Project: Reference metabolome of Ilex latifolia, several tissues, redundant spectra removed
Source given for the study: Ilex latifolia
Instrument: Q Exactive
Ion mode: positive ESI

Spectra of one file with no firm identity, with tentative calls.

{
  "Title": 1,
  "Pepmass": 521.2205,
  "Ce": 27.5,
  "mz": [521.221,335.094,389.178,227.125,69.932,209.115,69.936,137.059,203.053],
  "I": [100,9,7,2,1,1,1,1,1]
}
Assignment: Likely formula C21H38O13 ([M+Na]+, ion C21H38NaO13+).

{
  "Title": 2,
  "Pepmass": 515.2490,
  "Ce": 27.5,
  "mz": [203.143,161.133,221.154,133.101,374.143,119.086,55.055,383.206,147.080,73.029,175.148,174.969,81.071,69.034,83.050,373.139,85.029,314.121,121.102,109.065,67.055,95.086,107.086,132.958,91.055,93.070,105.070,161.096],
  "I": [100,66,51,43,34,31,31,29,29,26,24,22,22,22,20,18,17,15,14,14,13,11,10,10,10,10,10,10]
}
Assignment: Likely formula C25H38O11 ([M+H]+, ion C25H39O11+). Confidence 0.84.
Assigned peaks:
55.055 C4H7+
67.055 C5H7+
69.034 C4H5O+
73.029 C3H5O2+
81.071 C6H9+
83.050 C5H7O+
85.029 C4H5O2+
91.055 C7H7+
93.070 C7H9+
95.086 C7H11+
105.070 C8H9+
107.086 C8H11+
109.065 C7H9O+
119.086 C9H11+
121.102 C9H13+
133.101 C10H13+
147.080 C10H11O+
161.096 C11H13O+
161.133 C12H17+
175.148 C13H19+
203.143 C14H19O+
221.154 C14H21O2+
383.206 C20H31O7+ (C5H8O4 lost)

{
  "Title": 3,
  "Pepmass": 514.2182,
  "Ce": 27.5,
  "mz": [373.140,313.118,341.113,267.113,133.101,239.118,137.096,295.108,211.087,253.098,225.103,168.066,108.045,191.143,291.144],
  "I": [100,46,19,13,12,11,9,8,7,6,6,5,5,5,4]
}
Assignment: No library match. Ranked ion formulas (unconfirmed): C26H32N3O8+ (score 0.71, explains 97%). Top candidate: [M+H]+ of C26H31N3O8. If C26H32N3O8+: assigned ions: 373.140 C19H21N2O6+, 341.113 C18H17N2O5+, 313.118 C17H17N2O4+, 295.108 C17H15N2O3+, 291.144 C13H23O7+, 267.113 C16H15N2O2+, 253.098 C15H13N2O2+, 239.118 C15H15N2O+, 225.103 C14H13N2O+, 211.087 C13H11N2O+, 191.143 C13H19O+, 168.066 C8H10NO3+, 137.096 C9H13O+, 133.101 C10H13+, 108.045 C6H6NO+.

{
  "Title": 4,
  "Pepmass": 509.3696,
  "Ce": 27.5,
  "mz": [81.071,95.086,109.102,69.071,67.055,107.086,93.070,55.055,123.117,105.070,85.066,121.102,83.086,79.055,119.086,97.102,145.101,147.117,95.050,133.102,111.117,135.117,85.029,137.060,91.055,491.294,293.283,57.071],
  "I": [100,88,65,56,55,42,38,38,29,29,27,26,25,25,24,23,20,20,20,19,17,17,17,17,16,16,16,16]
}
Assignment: Ion formula probably C26H53O9+. Confidence 0.58.
Assigned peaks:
55.055 C4H7+
57.071 C4H9+
67.055 C5H7+
69.071 C5H9+
79.055 C6H7+
81.071 C6H9+
83.086 C6H11+
85.029 C4H5O2+
85.066 C5H9O+
91.055 C7H7+
93.070 C7H9+
95.050 C6H7O+
95.086 C7H11+
97.102 C7H13+
105.070 C8H9+
107.086 C8H11+
109.102 C8H13+
111.117 C8H15+
119.086 C9H11+
121.102 C9H13+
123.117 C9H15+
133.102 C10H13+
135.117 C10H15+
137.060 C8H9O2+
145.101 C11H13+
147.117 C11H15+

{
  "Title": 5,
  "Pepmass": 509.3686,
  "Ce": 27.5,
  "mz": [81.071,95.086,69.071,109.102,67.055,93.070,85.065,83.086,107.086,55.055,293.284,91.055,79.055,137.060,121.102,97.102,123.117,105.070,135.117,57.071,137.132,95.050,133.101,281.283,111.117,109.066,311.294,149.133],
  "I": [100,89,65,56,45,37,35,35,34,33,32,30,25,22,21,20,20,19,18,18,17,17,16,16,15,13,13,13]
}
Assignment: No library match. No confident formula. By mass alone: 149.133 C11H17+, 137.132 C10H17+, 135.117 C10H15+, 133.101 C10H13+, 123.117 C9H15+, 121.102 C9H13+, 111.117 C8H15+, 109.102 C8H13+, 107.086 C8H11+, 105.070 C8H9+, 97.102 C7H13+, 95.086 C7H11+, 95.050 C6H7O+, 93.070 C7H9+, 91.055 C7H7+, 85.065 C5H9O+. Commonly read as 91.055 (benzyl or tropylium), though other structures fit.

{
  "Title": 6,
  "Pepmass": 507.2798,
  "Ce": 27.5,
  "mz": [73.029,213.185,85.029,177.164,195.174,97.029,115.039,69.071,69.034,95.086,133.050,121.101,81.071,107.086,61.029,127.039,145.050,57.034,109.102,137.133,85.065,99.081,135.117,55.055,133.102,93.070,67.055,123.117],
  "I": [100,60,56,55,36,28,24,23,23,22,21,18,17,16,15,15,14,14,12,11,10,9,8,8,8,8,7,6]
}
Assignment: Likely formula C24H42O11 ([M+H]+, ion C24H43O11+). Confidence 0.85.
Assigned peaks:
55.055 C4H7+
57.034 C3H5O+
61.029 C2H5O2+
67.055 C5H7+
69.034 C4H5O+
69.071 C5H9+
73.029 C3H5O2+
81.071 C6H9+
85.029 C4H5O2+
85.065 C5H9O+
93.070 C7H9+
95.086 C7H11+
97.029 C5H5O2+
99.081 C6H11O+
107.086 C8H11+
109.102 C8H13+
115.039 C5H7O3+
121.101 C9H13+
123.117 C9H15+
127.039 C6H7O3+
133.050 C5H9O4+
133.102 C10H13+
135.117 C10H15+
137.133 C10H17+
145.050 C6H9O4+
177.164 C13H21+
195.174 C13H23O+
213.185 C13H25O2+

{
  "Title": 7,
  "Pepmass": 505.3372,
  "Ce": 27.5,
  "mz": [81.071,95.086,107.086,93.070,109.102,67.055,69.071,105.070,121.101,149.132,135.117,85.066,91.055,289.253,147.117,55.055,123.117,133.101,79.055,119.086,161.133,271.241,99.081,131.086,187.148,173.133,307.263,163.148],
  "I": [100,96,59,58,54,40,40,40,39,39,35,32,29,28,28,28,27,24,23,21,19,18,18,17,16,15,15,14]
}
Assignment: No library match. No confident formula. By mass alone: 173.133 C13H17+, 163.148 C12H19+, 161.133 C12H17+, 149.132 C11H17+, 147.117 C11H15+, 135.117 C10H15+, 133.101 C10H13+, 131.086 C10H11+, 123.117 C9H15+, 121.101 C9H13+, 119.086 C9H11+, 109.102 C8H13+, 107.086 C8H11+, 105.070 C8H9+, 99.081 C6H11O+, 95.086 C7H11+, 93.070 C7H9+, 91.055 C7H7+. Commonly read as 91.055 (benzyl or tropylium), though other structures fit.

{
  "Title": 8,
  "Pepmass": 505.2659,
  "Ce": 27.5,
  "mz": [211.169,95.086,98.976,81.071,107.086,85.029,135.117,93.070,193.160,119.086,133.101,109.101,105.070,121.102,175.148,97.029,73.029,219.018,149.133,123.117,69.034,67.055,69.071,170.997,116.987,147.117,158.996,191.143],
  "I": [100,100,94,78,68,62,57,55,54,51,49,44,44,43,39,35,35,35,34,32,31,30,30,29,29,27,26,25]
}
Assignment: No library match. No confident formula. By mass alone: 149.133 C11H17+, 147.117 C11H15+, 135.117 C10H15+, 133.101 C10H13+, 123.117 C9H15+, 121.102 C9H13+, 119.086 C9H11+, 109.101 C8H13+, 107.086 C8H11+, 105.070 C8H9+, 97.029 C5H5O2+, 95.086 C7H11+, 93.070 C7H9+.
